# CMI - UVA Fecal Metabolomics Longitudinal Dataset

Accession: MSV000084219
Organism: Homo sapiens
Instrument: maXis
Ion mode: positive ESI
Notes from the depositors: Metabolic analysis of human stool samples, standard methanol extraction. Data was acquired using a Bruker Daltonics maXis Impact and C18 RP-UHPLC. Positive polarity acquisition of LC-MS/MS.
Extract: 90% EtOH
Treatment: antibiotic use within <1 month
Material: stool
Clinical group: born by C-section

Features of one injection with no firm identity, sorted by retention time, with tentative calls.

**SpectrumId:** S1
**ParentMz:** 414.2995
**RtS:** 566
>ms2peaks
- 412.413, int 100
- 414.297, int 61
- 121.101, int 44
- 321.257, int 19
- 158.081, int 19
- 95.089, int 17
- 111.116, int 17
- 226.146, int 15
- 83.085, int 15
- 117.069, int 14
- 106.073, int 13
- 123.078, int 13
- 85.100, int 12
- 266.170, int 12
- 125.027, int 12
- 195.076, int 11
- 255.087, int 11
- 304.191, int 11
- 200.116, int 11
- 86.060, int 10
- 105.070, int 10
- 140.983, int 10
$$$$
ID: The ion is C26H40NO3+. This scan alone may not settle the call.

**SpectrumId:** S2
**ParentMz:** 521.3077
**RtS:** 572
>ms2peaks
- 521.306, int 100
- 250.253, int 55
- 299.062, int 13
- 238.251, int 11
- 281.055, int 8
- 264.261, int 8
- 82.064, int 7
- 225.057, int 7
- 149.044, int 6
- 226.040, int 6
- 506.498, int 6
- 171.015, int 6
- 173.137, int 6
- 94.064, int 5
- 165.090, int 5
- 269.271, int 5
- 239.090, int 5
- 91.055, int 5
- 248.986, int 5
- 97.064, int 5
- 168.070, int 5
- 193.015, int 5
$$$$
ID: Fragments with one fitting formula: 97.064 C6H9O+, 82.064 C5H8N+. Formula: undetermined. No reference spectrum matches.

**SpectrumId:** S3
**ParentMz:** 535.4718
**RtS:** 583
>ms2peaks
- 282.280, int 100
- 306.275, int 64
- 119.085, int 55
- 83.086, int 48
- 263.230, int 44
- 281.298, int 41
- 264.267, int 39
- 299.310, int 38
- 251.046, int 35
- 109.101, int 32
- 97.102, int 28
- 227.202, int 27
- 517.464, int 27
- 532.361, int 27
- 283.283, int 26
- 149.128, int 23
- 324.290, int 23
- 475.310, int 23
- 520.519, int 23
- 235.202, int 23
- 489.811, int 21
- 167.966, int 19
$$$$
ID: Best ion formula, uncertain: C34H63O4+. This scan alone may not settle the call. Much of the strong signal is not assigned to this ion.

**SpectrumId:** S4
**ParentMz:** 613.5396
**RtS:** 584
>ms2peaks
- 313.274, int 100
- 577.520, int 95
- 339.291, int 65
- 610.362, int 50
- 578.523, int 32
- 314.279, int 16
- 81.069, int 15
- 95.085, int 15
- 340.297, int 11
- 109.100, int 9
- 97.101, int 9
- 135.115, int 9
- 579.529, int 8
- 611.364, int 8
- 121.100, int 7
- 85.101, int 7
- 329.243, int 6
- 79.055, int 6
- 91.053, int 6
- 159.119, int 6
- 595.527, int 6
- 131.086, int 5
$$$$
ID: [M+H]+ of C37H72O6; a weak lead is CCCCCCCCCCCCCCCC(=O)OC(CCCCCCCCCCC)CCCCCC(=O)OCC(O)CO or something close to it.

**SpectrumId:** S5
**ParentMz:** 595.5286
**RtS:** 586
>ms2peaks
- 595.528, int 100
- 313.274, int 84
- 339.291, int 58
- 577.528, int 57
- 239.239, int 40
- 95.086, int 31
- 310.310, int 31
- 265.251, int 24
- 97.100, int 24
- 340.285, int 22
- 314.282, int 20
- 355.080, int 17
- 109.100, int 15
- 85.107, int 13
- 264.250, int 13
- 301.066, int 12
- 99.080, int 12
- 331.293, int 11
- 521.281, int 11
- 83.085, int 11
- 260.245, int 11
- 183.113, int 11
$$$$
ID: Fragments with one fitting formula: 99.080 C6H11O+, 83.085 C6H11+. Formula: undetermined. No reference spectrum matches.

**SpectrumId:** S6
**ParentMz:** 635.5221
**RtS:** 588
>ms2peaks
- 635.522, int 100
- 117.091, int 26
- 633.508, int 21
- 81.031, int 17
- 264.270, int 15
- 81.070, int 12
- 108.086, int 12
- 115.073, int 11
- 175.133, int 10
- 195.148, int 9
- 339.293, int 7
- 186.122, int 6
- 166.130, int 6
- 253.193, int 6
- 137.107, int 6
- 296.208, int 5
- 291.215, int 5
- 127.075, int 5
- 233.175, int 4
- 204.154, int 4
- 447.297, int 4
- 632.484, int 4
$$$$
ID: Fragments with one fitting formula: 137.107 C8H13N2+, 127.075 C7H11O2+, 117.091 C6H13O2+, 81.070 C6H9+. Formula: undetermined. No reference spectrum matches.

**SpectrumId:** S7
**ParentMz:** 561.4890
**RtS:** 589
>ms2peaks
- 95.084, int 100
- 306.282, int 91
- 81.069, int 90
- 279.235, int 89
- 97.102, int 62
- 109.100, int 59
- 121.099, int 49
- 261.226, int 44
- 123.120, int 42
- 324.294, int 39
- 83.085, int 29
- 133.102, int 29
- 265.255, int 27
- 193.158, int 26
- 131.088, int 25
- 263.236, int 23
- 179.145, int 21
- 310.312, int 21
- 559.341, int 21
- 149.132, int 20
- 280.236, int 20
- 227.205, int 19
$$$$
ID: Best ion formula, uncertain: C36H65O4+.

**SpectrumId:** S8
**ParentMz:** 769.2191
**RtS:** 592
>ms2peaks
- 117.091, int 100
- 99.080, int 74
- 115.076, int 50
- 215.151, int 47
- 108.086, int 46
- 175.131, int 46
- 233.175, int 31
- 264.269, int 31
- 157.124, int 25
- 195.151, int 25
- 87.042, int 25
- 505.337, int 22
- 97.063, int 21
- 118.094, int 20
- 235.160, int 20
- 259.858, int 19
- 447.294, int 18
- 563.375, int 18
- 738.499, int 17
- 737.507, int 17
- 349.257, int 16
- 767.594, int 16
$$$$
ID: Fragments with one fitting formula: 117.091 C6H13O2+, 115.076 C6H11O2+, 99.080 C6H11O+. Formula: undetermined. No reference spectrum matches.

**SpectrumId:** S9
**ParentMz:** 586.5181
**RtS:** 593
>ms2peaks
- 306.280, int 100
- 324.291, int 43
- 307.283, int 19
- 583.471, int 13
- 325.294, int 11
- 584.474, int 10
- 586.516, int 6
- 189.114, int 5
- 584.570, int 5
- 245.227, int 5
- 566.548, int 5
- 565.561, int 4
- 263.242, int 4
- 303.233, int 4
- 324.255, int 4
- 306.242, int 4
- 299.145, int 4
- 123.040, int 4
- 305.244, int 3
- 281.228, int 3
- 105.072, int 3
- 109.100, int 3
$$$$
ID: Best ion formula, uncertain: C38H68NO3+. This scan alone may not settle the call.

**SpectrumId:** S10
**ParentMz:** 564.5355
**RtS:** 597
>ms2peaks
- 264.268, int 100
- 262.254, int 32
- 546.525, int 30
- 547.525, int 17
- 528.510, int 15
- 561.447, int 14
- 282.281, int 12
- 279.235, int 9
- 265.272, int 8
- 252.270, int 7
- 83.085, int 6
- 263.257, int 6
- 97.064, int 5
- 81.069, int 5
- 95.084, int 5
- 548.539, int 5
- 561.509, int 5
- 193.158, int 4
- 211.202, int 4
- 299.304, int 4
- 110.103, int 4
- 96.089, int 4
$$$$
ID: Probably Cer 36:2;O2, C36H69NO3, as [M+H]+. (p = 0.74).
Peak formulas, by exact mass: 83.085 = C6H11+; 97.064 = C6H9O+; 193.158 = C13H21O+; 264.268 = C18H34N+; 546.525 = C36H68NO2+

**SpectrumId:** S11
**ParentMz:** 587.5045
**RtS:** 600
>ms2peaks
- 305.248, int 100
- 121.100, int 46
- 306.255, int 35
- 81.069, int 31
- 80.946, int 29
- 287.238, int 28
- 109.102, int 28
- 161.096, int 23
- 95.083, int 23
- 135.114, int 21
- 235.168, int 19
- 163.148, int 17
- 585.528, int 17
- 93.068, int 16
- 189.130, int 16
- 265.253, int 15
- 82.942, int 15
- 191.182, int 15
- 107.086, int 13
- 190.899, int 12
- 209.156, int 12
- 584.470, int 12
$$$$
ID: Best ion formula, uncertain: C38H67O4+.
